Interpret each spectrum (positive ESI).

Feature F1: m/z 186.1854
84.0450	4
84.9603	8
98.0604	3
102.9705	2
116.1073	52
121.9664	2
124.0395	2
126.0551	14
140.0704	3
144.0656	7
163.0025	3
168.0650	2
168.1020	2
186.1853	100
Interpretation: Best ion formula, uncertain: C11H24NO+. (p = 0.83). tR 491 s.
Annotated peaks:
116.1073 C6H14NO+ (C5H10 lost)
186.1853 C11H24NO+ precursor
Structure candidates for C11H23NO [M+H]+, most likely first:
0.15 N-[(2S)-2-methylbutyl]hexanamide, CCCCCC(=O)NCC(C)CC
0.03 N-pentylhexanamide, CCCCCNC(=O)CCCCC
0.82 none of these

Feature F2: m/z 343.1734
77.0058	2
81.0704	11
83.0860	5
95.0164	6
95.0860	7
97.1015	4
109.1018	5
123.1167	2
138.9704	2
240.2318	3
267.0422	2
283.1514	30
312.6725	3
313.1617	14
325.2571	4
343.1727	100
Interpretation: By mass alone: 123.1167 C9H15+, 109.1018 C8H13+, 97.1015 C7H13+, 95.0860 C7H11+, 83.0860 C6H11+, 81.0704 C6H9+. tR 551 s.

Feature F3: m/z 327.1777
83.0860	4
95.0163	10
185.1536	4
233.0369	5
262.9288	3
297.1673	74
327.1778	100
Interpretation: Best ion formula, uncertain: C15H28NaO6+. (p = 0.71). tR 554 s.
Annotated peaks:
83.0860 C6H11+
185.1536 C11H21O2+
297.1673 C14H26NaO5+ (CH2O lost)
327.1778 C15H28NaO6+ precursor

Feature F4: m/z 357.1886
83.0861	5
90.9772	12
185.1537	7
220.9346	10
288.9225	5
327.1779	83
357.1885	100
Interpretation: Best ion formula, uncertain: C16H30NaO7+. (p = 0.62). tR 562 s.
Annotated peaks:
83.0861 C6H11+
185.1537 C11H21O2+
327.1779 C15H28NaO6+ (CH2O lost)
357.1885 C16H30NaO7+ precursor

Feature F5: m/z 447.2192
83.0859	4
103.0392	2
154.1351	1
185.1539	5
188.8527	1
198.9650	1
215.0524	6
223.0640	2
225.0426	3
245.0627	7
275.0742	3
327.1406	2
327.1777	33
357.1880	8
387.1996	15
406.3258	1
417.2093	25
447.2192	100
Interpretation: Likely formula C19H36O10 ([M+Na]+, ion C19H36NaO10+). This ion alone may not settle the call. (p = 0.79). tR 568 s.
Annotated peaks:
83.0859 C6H11+
103.0392 C4H7O3+
185.1539 C11H21O2+
215.0524 C7H12NaO6+
275.0742 C9H16NaO8+
327.1777 C15H28NaO6+
387.1996 C17H32NaO8+ (C2H4O2 lost)
417.2093 C18H34NaO9+ (CH2O lost)
447.2192 C19H36NaO10+ precursor

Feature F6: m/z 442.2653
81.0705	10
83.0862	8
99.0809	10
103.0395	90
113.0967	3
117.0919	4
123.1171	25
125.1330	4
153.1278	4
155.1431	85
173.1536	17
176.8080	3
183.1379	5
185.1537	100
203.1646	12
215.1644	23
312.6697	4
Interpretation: Likely formula C19H36O10 ([M+NH4]+, ion C19H40NO10+). (p = 0.86). tR 569 s.
Annotated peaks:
81.0705 C6H9+
83.0862 C6H11+
99.0809 C6H11O+
103.0395 C4H7O3+
123.1171 C9H15+
155.1431 C10H19O+
173.1536 C10H21O2+
183.1379 C11H19O2+
185.1537 C11H21O2+
203.1646 C11H23O3+
215.1644 C12H23O3+

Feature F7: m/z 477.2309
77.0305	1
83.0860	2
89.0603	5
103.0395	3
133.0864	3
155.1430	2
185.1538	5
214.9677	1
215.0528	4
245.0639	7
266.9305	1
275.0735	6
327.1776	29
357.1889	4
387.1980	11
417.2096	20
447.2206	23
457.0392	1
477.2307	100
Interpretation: Best ion formula, uncertain: C20H38NaO11+. (p = 0.66). tR 571 s.
Annotated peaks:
83.0860 C6H11+
89.0603 C4H9O2+
103.0395 C4H7O3+
133.0864 C6H13O3+
155.1430 C10H19O+
185.1538 C11H21O2+
214.9677 C3H3O11+
215.0528 C7H12NaO6+
245.0639 C8H14NaO7+
357.1889 C16H30NaO7+
417.2096 C18H34NaO9+ (C2H4O2 lost)
447.2206 C19H36NaO10+ (CH2O lost)
477.2307 C20H38NaO11+ precursor

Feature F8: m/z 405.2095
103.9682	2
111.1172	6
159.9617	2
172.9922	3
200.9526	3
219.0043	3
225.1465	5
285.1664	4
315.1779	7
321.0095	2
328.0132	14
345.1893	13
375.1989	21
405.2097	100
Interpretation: Best ion formula, uncertain: C17H34NaO9+. (p = 0.50). tR 577 s.
Annotated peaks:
111.1172 C8H15+
225.1465 C11H22NaO3+
315.1779 C14H28NaO6+ (C3H6O3 lost)
345.1893 C15H30NaO7+ (C2H4O2 lost)
375.1989 C16H32NaO8+ (CH2O lost)
405.2097 C17H34NaO9+ precursor

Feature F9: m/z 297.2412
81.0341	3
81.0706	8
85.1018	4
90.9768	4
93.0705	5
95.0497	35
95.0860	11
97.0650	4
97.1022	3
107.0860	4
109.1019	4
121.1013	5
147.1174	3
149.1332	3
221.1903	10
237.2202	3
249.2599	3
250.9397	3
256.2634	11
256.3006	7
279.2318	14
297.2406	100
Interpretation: Losses from the precursor: H2O to 279.2318. Formula candidates: C18H33O3+ 0.87. If C18H33O3+: fragments: 279.2318 C18H31O2+, 221.1903 C15H25O+, 149.1332 C11H17+, 147.1174 C11H15+, 121.1013 C9H13+, 109.1019 C8H13+, 107.0860 C8H11+, 97.1022 C7H13+, 97.0650 C6H9O+, 95.0860 C7H11+, 95.0497 C6H7O+, 93.0705 C7H9+, 85.1018 C6H13+, 81.0706 C6H9+, 81.0341 C5H5O+. tR 588 s.

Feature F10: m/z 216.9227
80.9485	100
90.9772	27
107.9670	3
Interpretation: Likely inorganic or metal-containing ion. (p = 0.80). tR 627 s.

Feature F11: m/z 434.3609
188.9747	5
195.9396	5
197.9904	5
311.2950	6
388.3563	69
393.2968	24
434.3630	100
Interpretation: Best ion formula, uncertain: C25H49NNaO3+. This ion alone may not settle the call. (p = 0.68). tR 649 s.
Annotated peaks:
311.2950 C20H39O2+
388.3563 C24H47NNaO+ (CH2O2 lost)
434.3630 C25H49NNaO3+ precursor

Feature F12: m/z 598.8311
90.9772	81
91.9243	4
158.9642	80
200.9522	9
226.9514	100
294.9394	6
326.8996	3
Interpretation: Likely inorganic or metal-containing ion. (p = 0.80). tR 678 s.

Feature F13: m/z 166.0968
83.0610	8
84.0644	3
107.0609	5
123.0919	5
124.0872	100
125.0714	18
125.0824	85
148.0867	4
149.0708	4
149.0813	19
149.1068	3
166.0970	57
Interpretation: Likely formula C8H11N3O ([M+H]+, ion C8H12N3O+). (p = 0.87). tR 710 s.
Annotated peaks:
83.0610 C4H7N2+ (C4H5NO lost)
107.0609 C6H7N2+ (C2H5NO lost)
123.0919 C7H11N2+ (HNCO lost)
124.0872 C6H10N3+ (C2H2O lost)
125.0714 C6H9N2O+ (C2H3N lost)
148.0867 C8H10N3+ (H2O lost)
166.0970 C8H12N3O+ precursor
Structure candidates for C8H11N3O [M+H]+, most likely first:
0.09 N-(2,5-dimethylpyrimidin-4-yl)acetamide, CC(=O)Nc1nc(C)ncc1C (in silico)
0.04 CC(=O)Nc1cnc(C)nc1C (in silico)
0.04 CC(=O)Nc1nc(C)cnc1C (in silico)
0.83 none of these

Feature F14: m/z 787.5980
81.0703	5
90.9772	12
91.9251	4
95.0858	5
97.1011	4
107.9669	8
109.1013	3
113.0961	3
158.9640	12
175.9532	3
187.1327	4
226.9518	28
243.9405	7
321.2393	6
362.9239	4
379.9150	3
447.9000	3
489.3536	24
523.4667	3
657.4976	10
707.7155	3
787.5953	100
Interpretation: By mass alone: 109.1013 C8H13+, 97.1011 C7H13+, 95.0858 C7H11+, 81.0703 C6H9+. tR 711 s.

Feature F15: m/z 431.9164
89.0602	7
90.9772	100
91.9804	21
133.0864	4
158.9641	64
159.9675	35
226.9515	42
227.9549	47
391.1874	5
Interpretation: Likely inorganic or metal-containing ion. (p = 0.80). tR 713 s.

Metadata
Mass spectrometer: Q Exactive
Study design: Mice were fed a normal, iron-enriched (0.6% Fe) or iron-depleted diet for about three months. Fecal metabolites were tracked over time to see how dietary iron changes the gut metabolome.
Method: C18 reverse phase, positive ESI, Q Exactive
Run type: blank
Study: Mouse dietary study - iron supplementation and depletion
Keywords: Dietary study, iron, metals
